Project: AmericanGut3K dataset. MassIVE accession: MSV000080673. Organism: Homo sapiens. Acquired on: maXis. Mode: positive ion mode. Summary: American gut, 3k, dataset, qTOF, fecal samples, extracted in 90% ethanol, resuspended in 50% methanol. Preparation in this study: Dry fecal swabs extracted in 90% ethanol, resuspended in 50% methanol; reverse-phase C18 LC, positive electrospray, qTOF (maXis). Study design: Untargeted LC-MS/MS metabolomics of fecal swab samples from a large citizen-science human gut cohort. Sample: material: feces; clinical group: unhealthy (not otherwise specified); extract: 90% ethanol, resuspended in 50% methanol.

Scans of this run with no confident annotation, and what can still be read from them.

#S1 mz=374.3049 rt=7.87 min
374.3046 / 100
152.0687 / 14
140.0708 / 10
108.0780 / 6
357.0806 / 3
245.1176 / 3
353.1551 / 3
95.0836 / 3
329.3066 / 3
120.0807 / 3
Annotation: Best ion formula, uncertain: C24H40NO2+. This scan alone may not settle the call.

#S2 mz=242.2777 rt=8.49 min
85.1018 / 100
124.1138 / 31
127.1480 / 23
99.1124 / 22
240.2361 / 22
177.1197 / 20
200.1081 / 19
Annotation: No confident formula. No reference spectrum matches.

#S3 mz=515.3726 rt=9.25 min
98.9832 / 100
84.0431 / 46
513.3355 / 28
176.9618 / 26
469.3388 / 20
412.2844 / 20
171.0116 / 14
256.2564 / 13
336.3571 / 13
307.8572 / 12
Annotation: No confident formula. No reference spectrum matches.

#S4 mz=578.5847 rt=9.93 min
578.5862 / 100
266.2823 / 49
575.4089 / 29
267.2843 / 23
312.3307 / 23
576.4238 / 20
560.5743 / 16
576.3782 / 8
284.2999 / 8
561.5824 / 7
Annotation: Best ion formula, uncertain: C38H76NO2+.

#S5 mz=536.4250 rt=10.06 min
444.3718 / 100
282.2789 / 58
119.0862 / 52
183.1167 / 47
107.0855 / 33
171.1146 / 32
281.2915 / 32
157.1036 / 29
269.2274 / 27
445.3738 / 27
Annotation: By mass alone: 119.0862 C9H11+, 107.0855 C8H11+. No confident formula. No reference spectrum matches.

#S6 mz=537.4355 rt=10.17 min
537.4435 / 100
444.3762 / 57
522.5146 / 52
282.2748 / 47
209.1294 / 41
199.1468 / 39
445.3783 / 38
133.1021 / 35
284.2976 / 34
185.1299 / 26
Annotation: No confident formula. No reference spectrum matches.

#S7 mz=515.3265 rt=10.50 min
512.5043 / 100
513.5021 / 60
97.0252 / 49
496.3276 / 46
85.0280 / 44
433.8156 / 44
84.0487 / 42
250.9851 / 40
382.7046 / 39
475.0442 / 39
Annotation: By mass alone: 85.0280 C4H5O2+. No confident formula. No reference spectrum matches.
